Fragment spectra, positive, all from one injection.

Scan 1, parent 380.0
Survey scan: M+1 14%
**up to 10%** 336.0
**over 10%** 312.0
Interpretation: Reads as inorganic or metal-containing ion. A better scan would help confirm this. RT = 563 s Energy setting: 35.

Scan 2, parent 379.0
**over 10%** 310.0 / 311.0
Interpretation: Reads as inorganic or metal-containing ion. A better scan would help confirm this. RT = 555 s Energy setting: 35.

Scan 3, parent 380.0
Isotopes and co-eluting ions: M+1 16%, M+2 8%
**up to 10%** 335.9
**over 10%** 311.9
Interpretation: Reads as inorganic or metal-containing ion. A better scan would help confirm this. RT = 561 s Energy setting: 35.

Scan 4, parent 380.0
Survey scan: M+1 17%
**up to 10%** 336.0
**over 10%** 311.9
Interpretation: Reads as inorganic or metal-containing ion. A better scan would help confirm this. RT = 558 s Energy setting: 35.

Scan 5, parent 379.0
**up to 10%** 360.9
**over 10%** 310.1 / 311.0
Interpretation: Reads as inorganic or metal-containing ion. A better scan would help confirm this. RT = 548 s Energy setting: 35.

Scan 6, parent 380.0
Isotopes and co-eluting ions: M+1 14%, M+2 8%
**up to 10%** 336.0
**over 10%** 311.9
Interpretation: Reads as inorganic or metal-containing ion. A better scan would help confirm this. RT = 553 s Energy setting: 35.

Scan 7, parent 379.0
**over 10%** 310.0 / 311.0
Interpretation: Reads as inorganic or metal-containing ion. A better scan would help confirm this. RT = 554 s Energy setting: 35.

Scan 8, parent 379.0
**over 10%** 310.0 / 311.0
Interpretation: Reads as inorganic or metal-containing ion. A better scan would help confirm this. RT = 563 s Energy setting: 35.

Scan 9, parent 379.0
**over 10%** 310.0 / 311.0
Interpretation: Reads as inorganic or metal-containing ion. A better scan would help confirm this. RT = 541 s Energy setting: 35.

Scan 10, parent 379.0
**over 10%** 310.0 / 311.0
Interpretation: Reads as inorganic or metal-containing ion. A better scan would help confirm this. RT = 562 s Energy setting: 35.

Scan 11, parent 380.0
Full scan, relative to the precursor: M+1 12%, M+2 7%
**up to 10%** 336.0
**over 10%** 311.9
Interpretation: Reads as inorganic or metal-containing ion. A better scan would help confirm this. RT = 556 s Energy setting: 35.

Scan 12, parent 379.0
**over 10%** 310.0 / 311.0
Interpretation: Reads as inorganic or metal-containing ion. A better scan would help confirm this. RT = 545 s Energy setting: 35.

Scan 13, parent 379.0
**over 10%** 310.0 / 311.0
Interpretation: Reads as inorganic or metal-containing ion. A better scan would help confirm this. RT = 550 s Energy setting: 35.

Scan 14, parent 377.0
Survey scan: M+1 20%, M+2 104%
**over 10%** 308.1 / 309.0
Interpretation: Reads as inorganic or metal-containing ion. A better scan would help confirm this. RT = 560 s Energy setting: 35.

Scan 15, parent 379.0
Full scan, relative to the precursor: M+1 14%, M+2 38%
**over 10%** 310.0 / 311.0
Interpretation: Reads as inorganic or metal-containing ion. A better scan would help confirm this. RT = 558 s Energy setting: 35.

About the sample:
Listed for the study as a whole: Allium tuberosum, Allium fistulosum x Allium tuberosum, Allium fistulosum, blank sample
MS platform: LTQ-FT (Thermo Fisher Scientific)
Run details: organism: Allium fistulosum x Allium tuberosum; cultivar: Nakamidori; tissue: leaf
Study: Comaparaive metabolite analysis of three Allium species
